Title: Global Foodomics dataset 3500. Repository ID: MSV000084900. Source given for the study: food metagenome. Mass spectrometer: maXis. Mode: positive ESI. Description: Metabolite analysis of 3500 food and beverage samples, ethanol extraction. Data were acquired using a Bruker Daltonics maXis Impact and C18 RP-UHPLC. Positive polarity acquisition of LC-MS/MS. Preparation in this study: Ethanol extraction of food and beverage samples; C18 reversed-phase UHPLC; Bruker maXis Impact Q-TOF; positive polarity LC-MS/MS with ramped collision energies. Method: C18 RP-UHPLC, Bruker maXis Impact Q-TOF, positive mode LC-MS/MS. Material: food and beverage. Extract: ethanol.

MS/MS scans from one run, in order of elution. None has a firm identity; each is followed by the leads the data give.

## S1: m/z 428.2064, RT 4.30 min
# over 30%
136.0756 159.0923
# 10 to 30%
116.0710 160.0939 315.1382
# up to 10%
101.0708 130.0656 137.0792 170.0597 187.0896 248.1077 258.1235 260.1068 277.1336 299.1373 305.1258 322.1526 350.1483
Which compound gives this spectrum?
Low-mass fragments fit 159.0923 C10H11N2+, 136.0756 C8H10NO+, 116.0710 C5H10NO2+, 101.0708 C4H9N2O+. No confident formula. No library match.

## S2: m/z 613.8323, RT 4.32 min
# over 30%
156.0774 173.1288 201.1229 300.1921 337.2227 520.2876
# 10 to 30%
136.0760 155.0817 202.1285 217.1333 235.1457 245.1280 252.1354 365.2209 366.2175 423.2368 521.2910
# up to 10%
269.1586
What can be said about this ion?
Low-mass fragments fit 173.1288 C8H17N2O2+, 155.0817 C7H11N2O2+, 136.0760 C8H10NO+. No confident formula. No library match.

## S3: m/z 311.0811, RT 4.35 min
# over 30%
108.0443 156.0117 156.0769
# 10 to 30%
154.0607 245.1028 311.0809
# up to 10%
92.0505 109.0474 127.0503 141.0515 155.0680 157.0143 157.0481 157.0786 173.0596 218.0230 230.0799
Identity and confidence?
Likely Sulfadimethoxine, COc1cc(NS(=O)(=O)c2ccc(N)cc2)nc(OC)n1 (C12H14N4O4S, [M+H]+). Likely class: Benzene and substituted derivatives.
Chance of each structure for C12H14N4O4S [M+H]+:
Sulfadimethoxine, COc1cc(NS(=O)(=O)c2ccc(N)cc2)nc(OC)n1: 0.79
sulphamoprine, COc1cc(OC)nc(NS(=O)(=O)c2ccc(N)cc2)n1: 0.09
Sulfadoxine, COc1ncnc(NS(=O)(=O)c2ccc(N)cc2)c1OC: 0.05
none of these: 0.07
Peaks:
311.0809 = C12H15N4O4S+ (precursor)
245.1028 = C12H13N4O2+ loss of H2O2S
218.0230 = C6H8N3O4S+ (piece *S(=O)(=O)Nc1cc(OC)nc(OC)n1)
156.0769 = C6H10N3O2+ (piece *Nc1cc(OC)nc(OC)n1)
156.0117 = C6H6NO2S+ (piece *S(=O)(=O)c1ccc(N)cc1)
154.0607 = C6H8N3O2+ (piece *Nc1cc(OC)nc(OC)n1)
108.0443 = C6H6NO+
92.0505 = C6H6N+ (piece *c1ccc(N)cc1)

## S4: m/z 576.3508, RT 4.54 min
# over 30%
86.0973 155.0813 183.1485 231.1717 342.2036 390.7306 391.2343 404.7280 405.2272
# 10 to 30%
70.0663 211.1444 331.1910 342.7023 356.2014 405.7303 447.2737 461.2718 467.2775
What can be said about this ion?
Best ion formula, uncertain: C28H46N7O6+. The call may need more than this one scan.
Peaks:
467.2775 = C25H35N6O3+ loss of C3H11NO3
405.2272 = C23H33O6+ loss of C5H13N7
391.2343 = C20H31N4O4+ loss of C8H15N3O2
331.1910 = C20H27O4+
211.1444 = C11H19N2O2+
155.0813 = C7H11N2O2+
86.0973 = C5H12N+

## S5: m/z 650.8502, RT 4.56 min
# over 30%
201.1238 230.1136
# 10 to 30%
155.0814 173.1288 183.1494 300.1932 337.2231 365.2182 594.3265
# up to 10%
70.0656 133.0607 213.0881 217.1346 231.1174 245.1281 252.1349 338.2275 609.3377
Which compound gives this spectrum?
Low-mass fragments fit 173.1288 C8H17N2O2+, 70.0656 C4H8N+. No confident formula. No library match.

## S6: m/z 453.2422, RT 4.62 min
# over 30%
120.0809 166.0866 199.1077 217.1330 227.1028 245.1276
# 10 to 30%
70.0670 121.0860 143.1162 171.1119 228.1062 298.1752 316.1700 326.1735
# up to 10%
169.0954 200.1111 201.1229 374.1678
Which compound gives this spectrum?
Low-mass fragments fit 120.0809 C8H10N+. No confident formula. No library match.

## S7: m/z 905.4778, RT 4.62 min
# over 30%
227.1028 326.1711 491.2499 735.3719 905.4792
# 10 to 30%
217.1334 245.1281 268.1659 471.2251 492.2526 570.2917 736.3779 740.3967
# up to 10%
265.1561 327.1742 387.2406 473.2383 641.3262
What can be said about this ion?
Likely CC(NC(=O)C(N)C(C)C)C(=O)N1CCCC1C(=O)NC(Cc1ccccc1)C(=O)N1CCCC1C(=O)NC(CCC(=O)O)C(=O)NC(C(=O)NC(Cc1ccccc1)C(=O)O)C(C)C or a close isomer (C46H64N8O11, [M+H]+). Likely class: Carboxylic acids and derivatives.
Chance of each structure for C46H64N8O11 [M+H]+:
CC(NC(=O)C(N)C(C)C)C(=O)N1CCCC1C(=O)NC(Cc1ccccc1)C(=O)N1CCCC1C(=O)NC(CCC(=O)O)C(=O)NC(C(=O)NC(Cc1ccccc1)C(=O)O)C(C)C: 0.78
none of these: 0.22
Peaks:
905.4792 = C46H65N8O11+ (precursor)
740.3967 = C37H54N7O9+ loss of C9H11NO2
387.2406 = C21H31N4O3+
326.1711 = C15H24N3O5+
268.1659 = C13H22N3O3+
265.1561 = C14H21N2O3+
245.1281 = C14H17N2O2+
227.1028 = C10H15N2O4+
217.1334 = C13H17N2O+

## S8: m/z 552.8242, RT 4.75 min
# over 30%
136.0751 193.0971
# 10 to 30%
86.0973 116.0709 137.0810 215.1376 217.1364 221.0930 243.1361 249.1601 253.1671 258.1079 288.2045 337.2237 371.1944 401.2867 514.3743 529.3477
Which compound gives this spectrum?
Low-mass fragments fit 116.0709 C5H10NO2+. No confident formula. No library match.

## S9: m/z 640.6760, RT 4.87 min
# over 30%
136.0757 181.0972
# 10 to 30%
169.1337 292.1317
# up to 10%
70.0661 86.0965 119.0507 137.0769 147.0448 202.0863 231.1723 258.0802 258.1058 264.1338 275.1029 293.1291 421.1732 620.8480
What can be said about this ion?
Low-mass fragments fit 169.1337 C9H17N2O+, 136.0757 C8H10NO+. No confident formula. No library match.

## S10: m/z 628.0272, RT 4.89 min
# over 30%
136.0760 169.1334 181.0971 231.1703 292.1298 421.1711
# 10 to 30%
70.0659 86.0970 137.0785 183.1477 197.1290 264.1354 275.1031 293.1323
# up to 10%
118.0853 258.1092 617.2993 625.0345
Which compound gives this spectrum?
Low-mass fragments fit 136.0760 C8H10NO+, 86.0970 C5H12N+, 70.0659 C4H8N+. No confident formula. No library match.

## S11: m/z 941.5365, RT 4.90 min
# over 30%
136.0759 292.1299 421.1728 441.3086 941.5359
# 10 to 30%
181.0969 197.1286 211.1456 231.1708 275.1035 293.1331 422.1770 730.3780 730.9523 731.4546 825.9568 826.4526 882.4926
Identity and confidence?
Low-mass fragments fit 136.0759 C8H10NO+. No confident formula. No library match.

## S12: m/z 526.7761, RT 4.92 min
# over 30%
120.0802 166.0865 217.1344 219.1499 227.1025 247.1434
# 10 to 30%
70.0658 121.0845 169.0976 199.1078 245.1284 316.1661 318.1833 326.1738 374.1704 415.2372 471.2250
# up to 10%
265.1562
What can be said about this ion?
Low-mass fragments fit 169.0976 C8H13N2O2+, 70.0658 C4H8N+. No confident formula. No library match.

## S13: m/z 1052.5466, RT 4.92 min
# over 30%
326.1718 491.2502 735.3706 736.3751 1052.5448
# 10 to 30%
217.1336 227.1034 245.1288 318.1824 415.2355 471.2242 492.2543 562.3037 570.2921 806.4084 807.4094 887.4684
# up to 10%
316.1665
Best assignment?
Tentatively CC(NC(=O)C(NC(=O)C(N)Cc1ccccc1)C(C)C)C(=O)N1CCCC1C(=O)NC(Cc1ccccc1)C(=O)N1CCCC1C(=O)NC(CCC(=O)O)C(=O)NC(C(=O)NC(Cc1ccccc1)C(=O)O)C(C)C or a related isomer (C55H73N9O12, [M+H]+). Likely class: Carboxylic acids and derivatives.
Chance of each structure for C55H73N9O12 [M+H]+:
CC(NC(=O)C(NC(=O)C(N)Cc1ccccc1)C(C)C)C(=O)N1CCCC1C(=O)NC(Cc1ccccc1)C(=O)N1CCCC1C(=O)NC(CCC(=O)O)C(=O)NC(C(=O)NC(Cc1ccccc1)C(=O)O)C(C)C: 0.67
none of these: 0.33
Peaks:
1052.5448 = C55H74N9O12+ (precursor)
318.1824 = C17H24N3O3+
316.1665 = C17H22N3O3+
245.1288 = C14H17N2O2+
217.1336 = C13H17N2O+

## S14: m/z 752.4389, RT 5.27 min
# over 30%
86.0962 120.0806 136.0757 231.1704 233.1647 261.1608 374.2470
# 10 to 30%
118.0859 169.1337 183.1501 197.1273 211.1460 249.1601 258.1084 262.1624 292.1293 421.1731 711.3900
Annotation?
Low-mass fragments fit 169.1337 C9H17N2O+, 136.0757 C8H10NO+, 120.0806 C8H10N+, 118.0859 C5H12NO2+, 86.0962 C5H12N+. No confident formula. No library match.

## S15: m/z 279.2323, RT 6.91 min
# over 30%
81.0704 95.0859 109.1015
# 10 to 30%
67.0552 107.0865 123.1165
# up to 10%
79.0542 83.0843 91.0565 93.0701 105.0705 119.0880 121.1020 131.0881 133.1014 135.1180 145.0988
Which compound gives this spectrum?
Likely the lipid FA 18:3 (C18H30O2, [M+H]+).
Peaks:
133.1014 = C10H13+ loss of C8H18O2
123.1165 = C9H15+ loss of C9H16O2
121.1020 = C9H13+ loss of C9H18O2
109.1015 = C8H13+ loss of C10H18O2
107.0865 = C8H11+ loss of C10H20O2
95.0859 = C7H11+ loss of C11H20O2
93.0701 = C7H9+ loss of C11H22O2
81.0704 = C6H9+ loss of C12H22O2
79.0542 = C6H7+
67.0552 = C5H7+

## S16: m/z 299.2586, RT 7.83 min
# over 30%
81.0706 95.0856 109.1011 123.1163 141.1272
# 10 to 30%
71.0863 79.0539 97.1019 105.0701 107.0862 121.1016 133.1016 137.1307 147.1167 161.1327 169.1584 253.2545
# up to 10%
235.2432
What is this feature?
Tentatively 10-Oxooctadecanoic acid, CCCCCCCCC(=O)CCCCCCCCC(=O)O (C18H34O3, [M+H]+). Likely class: Fatty Acyls.
Chance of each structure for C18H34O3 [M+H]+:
10-Oxooctadecanoic acid, CCCCCCCCC(=O)CCCCCCCCC(=O)O: 0.65
none of these: 0.35
Peaks:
235.2432 = C17H31+ loss of CH2O2 + H2O
169.1584 = C11H21O+ loss of C7H14O2
161.1327 = C12H17+ loss of C6H18O3
147.1167 = C11H15+ loss of C7H20O3
141.1272 = C9H17O+ loss of C9H18O2
133.1016 = C10H13+ loss of C8H22O3
123.1163 = C9H15+ loss of C9H20O3
121.1016 = C9H13+ loss of C9H22O3
109.1011 = C8H13+ loss of C10H22O3
107.0862 = C8H11+ loss of C10H24O3
105.0701 = C8H9+ loss of C10H26O3
97.1019 = C7H13+
95.0856 = C7H11+
81.0706 = C6H9+
79.0539 = C6H7+
71.0863 = C5H11+

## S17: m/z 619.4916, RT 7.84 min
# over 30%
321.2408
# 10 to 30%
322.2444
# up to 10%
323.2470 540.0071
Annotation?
Best ion formula, uncertain: C36H68NaO6+.
Peaks:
321.2408 = C18H34NaO3+

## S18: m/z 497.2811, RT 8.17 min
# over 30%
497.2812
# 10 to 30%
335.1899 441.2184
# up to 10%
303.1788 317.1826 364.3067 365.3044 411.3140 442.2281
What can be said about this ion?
Ion C28H43NaO4P+, likely [M+Na]+ of C28H43O4P; structure open. This ion alone may not settle the call.
Peaks:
497.2812 = C28H43NaO4P+ (precursor)
441.2184 = C24H35NaO4P+ loss of C4H8

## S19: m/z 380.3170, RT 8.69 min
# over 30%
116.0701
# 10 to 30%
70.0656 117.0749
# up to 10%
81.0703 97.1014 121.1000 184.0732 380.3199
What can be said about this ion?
A weak lead: FA 18:2 amide of valine, C23H41NO3, [M+H]+.
Peaks:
380.3199 = C23H42NO3+ (precursor)
116.0701 = C5H10NO2+
97.1014 = C7H13+
81.0703 = C6H9+
70.0656 = C4H8N+

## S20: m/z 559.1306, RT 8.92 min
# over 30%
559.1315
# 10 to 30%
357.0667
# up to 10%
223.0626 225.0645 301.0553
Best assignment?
Likely siloxane background ion. A better scan would help confirm this.

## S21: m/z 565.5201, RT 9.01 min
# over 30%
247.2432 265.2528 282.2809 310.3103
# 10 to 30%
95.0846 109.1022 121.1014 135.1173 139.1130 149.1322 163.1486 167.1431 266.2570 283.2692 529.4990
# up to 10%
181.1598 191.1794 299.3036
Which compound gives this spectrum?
Best ion formula, uncertain: C36H69O4+.
Peaks:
529.4990 = C36H65O2+ loss of 2 H2O
265.2528 = C18H33O+
247.2432 = C18H31+
191.1794 = C14H23+
181.1598 = C12H21O+
167.1431 = C11H19O+
163.1486 = C12H19+
149.1322 = C11H17+
135.1173 = C10H15+
121.1014 = C9H13+
109.1022 = C8H13+

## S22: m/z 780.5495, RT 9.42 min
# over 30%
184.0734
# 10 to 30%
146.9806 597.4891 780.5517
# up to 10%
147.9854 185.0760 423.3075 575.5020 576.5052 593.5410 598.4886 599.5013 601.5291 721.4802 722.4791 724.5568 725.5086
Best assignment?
Best ion formula, uncertain: C42H80NNaO8P+. Likely class: Glycerophospholipids.
Peaks:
780.5517 = C42H80NNaO8P+ (precursor)
721.4802 = C39H71NaO8P+ loss of C3H9N
597.4891 = C39H65O4+ loss of C3H15NNaO4P

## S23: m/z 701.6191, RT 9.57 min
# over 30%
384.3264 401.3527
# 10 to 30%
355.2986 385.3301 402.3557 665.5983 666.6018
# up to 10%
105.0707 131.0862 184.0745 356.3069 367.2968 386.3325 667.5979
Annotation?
Best ion formula, uncertain: C44H81N2O4+. Likely class: Fatty Acyls.
Chance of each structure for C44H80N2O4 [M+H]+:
CCCCCCC(O)CCCCCCCCCCC(=O)NCc1cccc(CNC(=O)CCCCCCCCCCC(O)CCCCCC)c1: 0.28
CCCCCCC(O)CCCCCCCCCCC(=O)NCc1ccc(CNC(=O)CCCCCCCCCCC(O)CCCCCC)cc1: 0.17
CCCCCCCC(O)CCCCCCCCCC(=O)NCc1cccc(CNC(=O)CCCCCCCCCC(O)CCCCCCC)c1: 0.03
none of these: 0.52
Peaks:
665.5983 = C44H77N2O2+ loss of 2 H2O
401.3527 = C26H45N2O+
384.3264 = C26H42NO+
355.2986 = C25H39O+
105.0707 = C8H9+

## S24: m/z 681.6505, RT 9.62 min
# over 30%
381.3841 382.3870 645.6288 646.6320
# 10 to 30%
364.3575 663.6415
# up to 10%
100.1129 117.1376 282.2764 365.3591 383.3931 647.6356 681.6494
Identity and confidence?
Tentatively CCCCCCC(O)CCCCCCCCCCC(=O)NCCCCCCNC(=O)CCCCCCCCCCC(O)CCCCCC or a related isomer (C42H84N2O4, [M+H]+).
Chance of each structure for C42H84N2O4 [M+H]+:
CCCCCCC(O)CCCCCCCCCCC(=O)NCCCCCCNC(=O)CCCCCCCCCCC(O)CCCCCC: 0.51
CCCCCCCCC(O)CCCCCCCCC(=O)NCCCCCCNC(=O)CCCCCCCCC(O)CCCCCCCC: 0.04
none of these: 0.45
Peaks:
681.6494 = C42H85N2O4+ (precursor)
663.6415 = C42H83N2O3+ loss of H2O
645.6288 = C42H81N2O2+ loss of 2 H2O
381.3841 = C24H49N2O+
364.3575 = C24H46NO+
100.1129 = C6H14N+

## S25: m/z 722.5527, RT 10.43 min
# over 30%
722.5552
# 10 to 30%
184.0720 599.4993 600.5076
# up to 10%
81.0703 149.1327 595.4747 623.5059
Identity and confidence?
Low-mass fragments fit 149.1327 C11H17+, 81.0703 C6H9+. No confident formula. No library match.
